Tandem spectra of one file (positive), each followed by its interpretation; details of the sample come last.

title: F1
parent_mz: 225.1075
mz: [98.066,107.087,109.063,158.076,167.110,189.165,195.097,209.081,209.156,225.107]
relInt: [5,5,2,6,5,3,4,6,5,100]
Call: Best ion formula, uncertain: C10H18NaO4+. This ion alone may not settle the call. RT 232 s.

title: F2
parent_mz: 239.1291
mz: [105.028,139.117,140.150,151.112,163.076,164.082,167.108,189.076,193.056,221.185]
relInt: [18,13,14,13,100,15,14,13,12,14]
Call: C13H19O4+; most likely C13H18O4 as [M+H]+. No structure assigned. Class: Benzene and substituted derivatives. This scan alone may not settle the call. RT 227 s.
Fragment ions: 167.108 C10H15O2+; 163.076 C10H11O2+; 151.112 C10H15O+
Possible structures for C13H18O4 [M+H]+ (probability): 1-(2-hydroxypropoxy)propan-2-yl benzoate, CC(O)COCC(C)OC(=O)c1ccccc1: 30%; 3-(3-hydroxypropoxy)propyl benzoate, O=C(OCCCOCCCO)c1ccccc1: 11%; 2-(2-hydroxypropoxy)propyl benzoate, CC(O)COC(C)COC(=O)c1ccccc1: 5%; 1-(1-hydroxypropan-2-yloxy)propan-2-yl benzoate, CC(CO)OCC(C)OC(=O)c1ccccc1: 5%; 2-(1-hydroxypropan-2-yloxy)propyl benzoate, CC(CO)OC(C)COC(=O)c1ccccc1: 3%; something else: 46%

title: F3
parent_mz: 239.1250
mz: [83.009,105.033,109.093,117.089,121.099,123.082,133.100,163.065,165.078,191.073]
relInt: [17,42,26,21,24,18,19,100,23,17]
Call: The ion is C13H19O4+. This scan alone may not settle the call. Some main peaks are unassigned, so the spectrum may be mixed. RT 231 s.

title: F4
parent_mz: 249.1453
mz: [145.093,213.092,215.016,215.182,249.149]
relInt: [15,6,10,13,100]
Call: Best ion formula, uncertain: C13H22NaO3+. This ion alone may not settle the call. RT 224 s.

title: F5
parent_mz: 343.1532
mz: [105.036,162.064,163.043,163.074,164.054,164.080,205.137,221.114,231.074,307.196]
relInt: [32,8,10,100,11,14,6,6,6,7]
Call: Likely Di(propylene glycol) dibenzoate, CC(COCC(C)OC(=O)c1ccccc1)OC(=O)c1ccccc1 or a close isomer (C20H22O5, [M+H]+). Class: Benzene and substituted derivatives. RT 237 s.
Fragment ions: 163.074 C10H11O2+
Possible structures for C20H22O5 [M+H]+ (probability): Di(propylene glycol) dibenzoate, CC(COCC(C)OC(=O)c1ccccc1)OC(=O)c1ccccc1: 43%; 2-(2-benzoyloxypropoxy)propyl benzoate, CC(COC(=O)c1ccccc1)OCC(C)OC(=O)c1ccccc1: 10%; 3-(3-benzoyloxypropoxy)propyl benzoate, O=C(OCCCOCCCOC(=O)c1ccccc1)c1ccccc1: 6%; something else: 41%

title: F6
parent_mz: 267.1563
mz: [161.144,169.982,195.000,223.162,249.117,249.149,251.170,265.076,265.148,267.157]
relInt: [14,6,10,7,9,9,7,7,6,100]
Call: Best ion formula, uncertain: C15H23O4+. This scan alone may not settle the call. RT 222 s.

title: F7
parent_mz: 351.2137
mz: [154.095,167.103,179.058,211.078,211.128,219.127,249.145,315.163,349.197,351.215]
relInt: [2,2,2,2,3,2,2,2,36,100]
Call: Best ion formula, uncertain: C18H32NaO5+. This scan alone may not settle the call. RT 225 s.

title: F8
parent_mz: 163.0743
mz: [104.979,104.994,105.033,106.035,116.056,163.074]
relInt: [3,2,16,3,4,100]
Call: C10H11O2+; most likely C10H10O2 as [M+H]+. No structure assigned. This scan alone may not settle the call. RT 237 s.
Fragment ions: 163.074 precursor; 105.033 C7H5O+
Possible structures for C10H10O2 [M+H]+ (probability): Allyl benzoate, C=CCOC(=O)c1ccccc1: 32%; Benzoylacetone, CC(=O)CC(=O)c1ccccc1: 6%; something else: 62%

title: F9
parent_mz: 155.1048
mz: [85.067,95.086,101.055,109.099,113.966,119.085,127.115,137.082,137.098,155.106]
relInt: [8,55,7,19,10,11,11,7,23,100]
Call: C9H15O2+; most likely C9H14O2 as [M+H]+. No structure assigned. This scan alone may not settle the call. RT 224 s.
Fragment ions: 155.106 precursor; 137.098 C9H13O+; 119.085 C9H11+; 95.086 C7H11+
Possible structures for C9H14O2 [M+H]+ (probability): 5-pent-1-enyloxolan-2-one, CCCC=CC1CCC(=O)O1: 13%; 5-(3-methylbut-1-enyl)oxolan-2-one, CC(C)C=CC1CCC(=O)O1: 4%; something else: 83%

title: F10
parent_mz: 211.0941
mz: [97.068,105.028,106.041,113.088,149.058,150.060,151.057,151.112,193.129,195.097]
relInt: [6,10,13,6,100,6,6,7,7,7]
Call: [M+H]+ of C11H14O4, probably 2-(2-Hydroxyethoxy)ethyl benzoate, O=C(OCCOCCO)c1ccccc1. Class: Benzene and substituted derivatives. This scan alone may not settle the call. RT 229 s.
Fragment ions: 149.058 C9H9O2+ (piece *CCOC(=O)c1ccccc1)
Possible structures for C11H14O4 [M+H]+ (probability): 2-(2-Hydroxyethoxy)ethyl benzoate, O=C(OCCOCCO)c1ccccc1: 77%; something else: 23%

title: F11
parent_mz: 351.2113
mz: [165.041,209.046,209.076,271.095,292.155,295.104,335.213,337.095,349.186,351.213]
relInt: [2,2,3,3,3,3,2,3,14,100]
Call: Best ion formula, uncertain: C18H32NaO5+. This scan alone may not settle the call. RT 222 s.

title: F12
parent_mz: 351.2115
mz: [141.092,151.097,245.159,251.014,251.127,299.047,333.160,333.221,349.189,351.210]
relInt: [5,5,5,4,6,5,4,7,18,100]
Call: Best ion formula, uncertain: C18H32NaO5+. This scan alone may not settle the call. RT 231 s.

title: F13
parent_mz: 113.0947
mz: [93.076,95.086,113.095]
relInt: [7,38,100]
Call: C7H13O+; most likely C7H12O as [M+H]+. No structure assigned. This scan alone may not settle the call. RT 227 s.
Fragment ions: 113.095 precursor; 95.086 C7H11+
Possible structures for C7H12O [M+H]+ (probability): 2-methylcyclohexanone, CC1CCCCC1=O: 20%; 7-methyl-1-oxaspiro[3.3]heptane, CC1CCC12CCO2: 9%; 2-ethenyl-3-methyloxolane, C=CC1OCCC1C: 6%; something else: 65%

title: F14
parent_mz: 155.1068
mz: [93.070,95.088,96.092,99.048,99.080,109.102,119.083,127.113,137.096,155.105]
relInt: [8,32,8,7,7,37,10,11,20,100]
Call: The ion is C9H15O2+. This scan alone may not settle the call. RT 223 s.

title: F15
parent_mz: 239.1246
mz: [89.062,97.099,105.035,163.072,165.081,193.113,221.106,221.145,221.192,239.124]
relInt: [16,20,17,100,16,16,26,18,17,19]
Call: Best ion formula, uncertain: C13H19O4+. This scan alone may not settle the call. Some main peaks are unassigned, so the spectrum may be mixed. RT 219 s.

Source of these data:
Source given for the study: environmental samples
Instrument: maXis
Run details: setting: temperate forest facility; material: soil swab near human cadaver; treatment: cadaver decomposition; method: reverse phase C18, positive ESI, maXis II
Study: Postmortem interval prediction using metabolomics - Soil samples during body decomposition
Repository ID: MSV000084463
